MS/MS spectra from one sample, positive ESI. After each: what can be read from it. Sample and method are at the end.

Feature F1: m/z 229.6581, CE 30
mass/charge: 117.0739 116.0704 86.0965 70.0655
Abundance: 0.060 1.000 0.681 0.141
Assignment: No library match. No confident formula. The spectrum may be mixed. RT = 4.4 min

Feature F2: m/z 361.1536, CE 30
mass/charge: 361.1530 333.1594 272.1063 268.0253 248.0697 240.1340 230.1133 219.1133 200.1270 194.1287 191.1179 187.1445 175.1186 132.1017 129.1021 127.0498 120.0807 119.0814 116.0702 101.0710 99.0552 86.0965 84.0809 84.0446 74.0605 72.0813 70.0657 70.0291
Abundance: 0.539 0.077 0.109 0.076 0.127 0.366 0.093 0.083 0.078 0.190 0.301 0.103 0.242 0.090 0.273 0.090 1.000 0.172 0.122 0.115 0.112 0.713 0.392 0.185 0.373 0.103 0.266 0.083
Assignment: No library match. No confident formula. Small ions: 132.1017 C6H14NO2+, 129.1021 C6H13N2O+, 127.0498 C5H7N2O2+, 120.0807 C8H10N+, 119.0814 C4H11N2O2+, 116.0702 C5H10NO2+, 101.0710 C4H9N2O+, 99.0552 C4H7N2O+, 86.0965 C5H12N+, 84.0809 C5H10N+, 84.0446 C4H6NO+, 74.0605 C3H8NO+, 72.0813 C4H10N+, 70.0657 C4H8N+, 70.0291 C3H4NO+. Often a marker: 120.0807 (phenylalanine immonium), 86.0965 (leucine or isoleucine immonium), 84.0809 (lysine or pipecolate immonium); isomers are possible. The spectrum may be mixed. RT = 4.5 min

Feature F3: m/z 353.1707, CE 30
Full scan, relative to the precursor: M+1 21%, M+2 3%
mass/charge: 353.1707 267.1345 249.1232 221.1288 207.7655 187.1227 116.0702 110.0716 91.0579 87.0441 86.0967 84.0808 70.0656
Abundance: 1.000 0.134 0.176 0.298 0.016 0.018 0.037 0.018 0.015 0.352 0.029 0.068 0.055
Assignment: Best ion formula, uncertain: C17H25N2O6+. Estimated probability 0.77. RT = 4.6 min.
Possible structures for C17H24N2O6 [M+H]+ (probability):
  COc1ccc(NC(C)=O)cc1N(CCOC(C)=O)CCOC(C)=O 0.29
  CCC(=O)Nc1ccc(O)c(N(CCOC(C)=O)CCOC(C)=O)c1 (in silico) 0.04
  CC(=O)OCCN(CCOC(C)=O)c1cccc(NC(=O)CCO)c1 (in silico) 0.03
  CCC(=O)Nc1cc(O)cc(N(CCOC(C)=O)CCOC(C)=O)c1 (in silico) 0.03
  not listed 0.61
Peaks:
  70.0656 = C4H8N+
  84.0808 = C5H10N+
  86.0967 = C5H12N+
  87.0441 = C4H7O2+
  116.0702 = C5H10NO2+
  187.1227 = C12H15N2+
  221.1288 = C12H17N2O2+
  249.1232 = C13H17N2O3+
  267.1345 = C13H19N2O4+ (loss of C4H6O2)
  353.1707 = C17H25N2O6+ (precursor)

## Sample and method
Instrument: Thermo Scientific Q Exactive Plus
Accession: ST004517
